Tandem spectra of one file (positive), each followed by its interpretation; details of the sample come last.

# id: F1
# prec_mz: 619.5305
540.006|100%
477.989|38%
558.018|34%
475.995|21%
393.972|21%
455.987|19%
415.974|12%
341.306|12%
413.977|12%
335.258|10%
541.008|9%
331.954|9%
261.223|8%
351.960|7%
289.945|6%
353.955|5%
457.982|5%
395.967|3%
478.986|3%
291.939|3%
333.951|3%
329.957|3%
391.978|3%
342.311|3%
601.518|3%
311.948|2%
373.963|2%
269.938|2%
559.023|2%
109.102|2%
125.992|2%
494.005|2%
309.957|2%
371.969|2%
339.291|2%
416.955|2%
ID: Assigned ions: 341.306 C21H41O3+, 335.258 C21H35O3+, 261.223 C18H29O+. Ion formula C39H71O5+; adduct and structure open. Some main peaks are unassigned, so the spectrum may be mixed. Retention 10.7 min.

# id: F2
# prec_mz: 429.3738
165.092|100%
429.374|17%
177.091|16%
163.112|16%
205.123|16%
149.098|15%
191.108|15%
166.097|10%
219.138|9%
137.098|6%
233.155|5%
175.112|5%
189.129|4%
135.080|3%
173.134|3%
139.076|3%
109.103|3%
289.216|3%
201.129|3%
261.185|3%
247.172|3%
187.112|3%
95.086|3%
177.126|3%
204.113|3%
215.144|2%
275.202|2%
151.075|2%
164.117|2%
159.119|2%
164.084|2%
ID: Fragments: 205.123 C13H17O2+, 177.091 C11H13O2+, 165.092 C10H13O2+, 163.112 C11H15O+. Likely formula C29H48O2 ([M+H]+, ion C29H49O2+). Confidence 0.73. Retention 10.7 min.
Ranked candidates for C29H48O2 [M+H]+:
  C=C(C)CCCC(C)CCCC(C)CCCC1(C)CCc2c(C)c(O)c(C)c(C)c2O1, p=0.30
  C=C(C)C(CCC(C)CCCC(C)C)CCC1(C)CCc2c(C)c(O)c(C)c(C)c2O1, p=0.03
  other, p=0.67

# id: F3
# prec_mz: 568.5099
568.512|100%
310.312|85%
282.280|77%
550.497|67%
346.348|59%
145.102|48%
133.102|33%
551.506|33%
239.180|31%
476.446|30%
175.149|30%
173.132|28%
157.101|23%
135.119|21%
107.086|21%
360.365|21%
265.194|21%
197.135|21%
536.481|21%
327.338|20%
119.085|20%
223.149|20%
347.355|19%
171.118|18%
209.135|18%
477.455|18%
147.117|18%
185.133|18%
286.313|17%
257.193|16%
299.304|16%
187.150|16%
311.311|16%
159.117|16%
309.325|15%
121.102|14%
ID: Fragments with one fitting formula: 171.118 C13H15+, 145.102 C11H13+, 135.119 C10H15+, 133.102 C10H13+, 107.086 C8H11+. Retention 10.8 min.

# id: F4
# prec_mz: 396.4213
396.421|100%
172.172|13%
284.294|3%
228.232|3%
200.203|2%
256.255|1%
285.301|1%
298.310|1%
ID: Assigned ions: 228.232 C14H30NO+, 200.203 C12H26NO+, 172.172 C10H22NO+. Tentatively N-octyloctadecanamide, CCCCCCCCCCCCCCCCCC(=O)NCCCCCCCC or a related isomer (C26H53NO, [M+H]+). Class: Fatty Acyls. Confidence 0.52. Retention 10.9 min.
Ranked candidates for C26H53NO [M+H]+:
  N-octyloctadecanamide, CCCCCCCCCCCCCCCCCC(=O)NCCCCCCCC, p=0.13
  N-hexadecyldecanamide, CCCCCCCCCCCCCCCCNC(=O)CCCCCCCCC, p=0.12
  16-methyl-N-octylheptadecanamide, CCCCCCCCNC(=O)CCCCCCCCCCCCCCC(C)C, p=0.07
  N,N-dioctyldecanamide, CCCCCCCCCC(=O)N(CCCCCCCC)CCCCCCCC, p=0.04
  other, p=0.64

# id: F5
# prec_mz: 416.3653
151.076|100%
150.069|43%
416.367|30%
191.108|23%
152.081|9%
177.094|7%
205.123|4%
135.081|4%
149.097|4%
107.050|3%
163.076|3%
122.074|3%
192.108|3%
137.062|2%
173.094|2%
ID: Formula candidates: C24H51NO2P+ 0.10. Retention 10.9 min.

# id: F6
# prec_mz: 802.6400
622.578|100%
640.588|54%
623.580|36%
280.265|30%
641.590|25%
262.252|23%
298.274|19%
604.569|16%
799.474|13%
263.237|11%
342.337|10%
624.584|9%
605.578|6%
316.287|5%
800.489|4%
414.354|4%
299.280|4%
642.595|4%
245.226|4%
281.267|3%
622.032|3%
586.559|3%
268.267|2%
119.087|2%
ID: Tentatively the lipid HexCer 39:1;O4 (C45H87NO10, [M+H]+). A better scan would help confirm this. Confidence 0.58. Retention 11.0 min.

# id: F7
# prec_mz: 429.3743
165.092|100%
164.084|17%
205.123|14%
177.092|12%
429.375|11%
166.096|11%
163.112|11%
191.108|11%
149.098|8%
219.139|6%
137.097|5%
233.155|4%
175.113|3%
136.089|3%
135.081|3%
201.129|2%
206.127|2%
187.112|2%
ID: Main product ions: 205.123 C13H17O2+, 177.092 C11H13O2+, 165.092 C10H13O2+, 163.112 C11H15O+. Likely formula C29H48O2 ([M+H]+, ion C29H49O2+). Confidence 0.74. Retention 11.1 min.
Ranked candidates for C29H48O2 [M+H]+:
  C=C(C)CCCC(C)CCCC(C)CCCC1(C)CCc2c(C)c(O)c(C)c(C)c2O1, p=0.30
  C=C(C)C(CCC(C)CCCC(C)C)CCC1(C)CCc2c(C)c(O)c(C)c(C)c2O1, p=0.03
  other, p=0.67

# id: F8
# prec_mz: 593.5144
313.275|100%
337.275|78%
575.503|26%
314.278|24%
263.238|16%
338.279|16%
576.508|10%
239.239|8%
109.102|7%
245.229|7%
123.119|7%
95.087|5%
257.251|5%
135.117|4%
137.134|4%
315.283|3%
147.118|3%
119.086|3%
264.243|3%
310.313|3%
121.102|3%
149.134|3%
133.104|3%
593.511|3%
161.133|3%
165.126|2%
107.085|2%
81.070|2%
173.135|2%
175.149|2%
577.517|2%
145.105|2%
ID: Fragment formulas: 337.275 C21H37O3+, 313.275 C19H37O3+, 263.238 C18H31O+, 245.229 C18H29+, 239.239 C16H31O+, 109.102 C8H13+. Tentative composition C37H69O5+. Retention 11.2 min.

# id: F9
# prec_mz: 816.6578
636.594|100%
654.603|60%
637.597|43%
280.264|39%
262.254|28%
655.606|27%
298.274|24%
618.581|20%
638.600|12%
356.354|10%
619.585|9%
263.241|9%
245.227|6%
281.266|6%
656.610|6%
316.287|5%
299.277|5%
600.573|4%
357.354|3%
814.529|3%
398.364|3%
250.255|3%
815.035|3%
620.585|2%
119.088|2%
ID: Fragment formulas: 654.603 C40H80NO5+, 636.594 C40H78NO4+, 280.264 C18H34NO+, 262.254 C18H32N+. Tentatively the lipid HexCer 40:1;O4 (C46H89NO10, [M+H]+). Confidence 0.67. Retention 11.4 min.

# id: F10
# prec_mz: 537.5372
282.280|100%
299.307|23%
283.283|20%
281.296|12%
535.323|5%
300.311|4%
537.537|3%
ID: Assigned ions: 299.307 C18H39N2O+, 282.280 C18H36NO+, 281.296 C18H37N2+. Tentatively N-[2-(hexadecanoylamino)ethyl]hexadecanamide, CCCCCCCCCCCCCCCC(=O)NCCNC(=O)CCCCCCCCCCCCCCC or a related isomer (C34H68N2O2, [M+H]+). Confidence 0.67. Retention 12.0 min.
Ranked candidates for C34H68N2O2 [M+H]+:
  N-[2-(hexadecanoylamino)ethyl]hexadecanamide, CCCCCCCCCCCCCCCC(=O)NCCNC(=O)CCCCCCCCCCCCCCC, p=0.67
  other, p=0.33

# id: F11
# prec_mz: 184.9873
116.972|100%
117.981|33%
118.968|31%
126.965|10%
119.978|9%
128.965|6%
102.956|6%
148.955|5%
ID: Reads as inorganic or metal-containing ion. Confidence 0.80. Retention 12.3 min.

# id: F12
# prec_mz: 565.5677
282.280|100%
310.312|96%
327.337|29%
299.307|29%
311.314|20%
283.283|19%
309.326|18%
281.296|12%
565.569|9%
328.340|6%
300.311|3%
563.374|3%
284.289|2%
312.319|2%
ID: Main product ions: 310.312 C20H40NO+, 282.280 C18H36NO+. Likely N-[2-(hexadecanoylamino)ethyl]octadecanamide, CCCCCCCCCCCCCCCCCC(=O)NCCNC(=O)CCCCCCCCCCCCCCC or a close isomer (C36H72N2O2, [M+H]+). Class: Fatty Acyls. Confidence 0.73. Retention 13.1 min.
Ranked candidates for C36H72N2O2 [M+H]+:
  N-[2-(hexadecanoylamino)ethyl]octadecanamide, CCCCCCCCCCCCCCCCCC(=O)NCCNC(=O)CCCCCCCCCCCCCCC, p=0.73
  other, p=0.27

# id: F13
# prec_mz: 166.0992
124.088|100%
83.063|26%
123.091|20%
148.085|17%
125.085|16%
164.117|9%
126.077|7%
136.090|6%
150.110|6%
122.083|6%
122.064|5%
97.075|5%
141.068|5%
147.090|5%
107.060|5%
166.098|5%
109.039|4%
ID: Likely formula C8H11N3O ([M+H]+, ion C8H12N3O+). A better scan would help confirm this. Confidence 0.70. Retention 13.1 min.
Ranked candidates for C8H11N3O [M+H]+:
  N-(2,4-diaminophenyl)acetamide, CC(=O)Nc1ccc(N)cc1N, p=0.04
  CC(=O)Nc1ccc(C)c(N)n1 (in silico), p=0.03
  CC(=O)Nc1nc(N)ccc1C (in silico), p=0.03
  CC(=O)Nc1cc(C)cc(N)n1 (in silico), p=0.03
  other, p=0.87

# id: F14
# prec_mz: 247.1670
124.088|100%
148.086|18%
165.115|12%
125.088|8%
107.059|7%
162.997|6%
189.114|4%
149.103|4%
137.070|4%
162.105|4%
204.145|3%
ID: Main product ions: 189.114 C10H13N4+, 165.115 C8H13N4+, 124.088 C6H10N3+. Tentative composition C12H19N6+. Confidence 0.74. Retention 13.1 min.

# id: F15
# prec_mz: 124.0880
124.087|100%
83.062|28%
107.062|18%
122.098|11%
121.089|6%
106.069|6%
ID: Tentative composition C6H10N3+. A better scan would help confirm this. Retention 13.2 min.

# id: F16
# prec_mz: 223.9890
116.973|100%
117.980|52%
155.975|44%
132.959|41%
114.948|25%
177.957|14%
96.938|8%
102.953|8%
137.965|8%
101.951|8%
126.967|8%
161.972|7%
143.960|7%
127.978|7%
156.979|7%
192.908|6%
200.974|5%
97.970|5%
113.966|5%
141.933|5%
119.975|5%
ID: Reads as inorganic or metal-containing ion. Confidence 0.80. Retention 13.2 min.

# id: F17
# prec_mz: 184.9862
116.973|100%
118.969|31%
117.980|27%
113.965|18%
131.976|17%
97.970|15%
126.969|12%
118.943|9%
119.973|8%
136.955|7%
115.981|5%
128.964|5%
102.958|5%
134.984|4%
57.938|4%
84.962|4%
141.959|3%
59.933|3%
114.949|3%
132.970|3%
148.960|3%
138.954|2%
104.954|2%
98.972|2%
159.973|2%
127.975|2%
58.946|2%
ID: Reads as inorganic or metal-containing ion. Confidence 0.80. Retention 13.3 min.

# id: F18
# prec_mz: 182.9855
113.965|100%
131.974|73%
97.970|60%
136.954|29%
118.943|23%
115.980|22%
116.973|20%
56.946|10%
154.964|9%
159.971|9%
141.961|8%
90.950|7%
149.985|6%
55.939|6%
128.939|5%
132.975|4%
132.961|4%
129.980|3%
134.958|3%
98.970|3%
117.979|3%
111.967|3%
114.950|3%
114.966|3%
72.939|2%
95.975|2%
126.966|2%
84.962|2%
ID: Reads as inorganic or metal-containing ion. Confidence 0.80. Retention 13.5 min.

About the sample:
Source given for the study: food metagenome
Mass spectrometer: maXis
This injection: method: C18 RP-UHPLC, positive mode, Bruker maXis Impact; setting: food; material: bell pepper, orange; extract: ethanol; food type: Pepper_sweet_red_raw
Study: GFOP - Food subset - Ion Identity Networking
Tags: GFOP, Food, FoodOmics, untargeted metabolomics
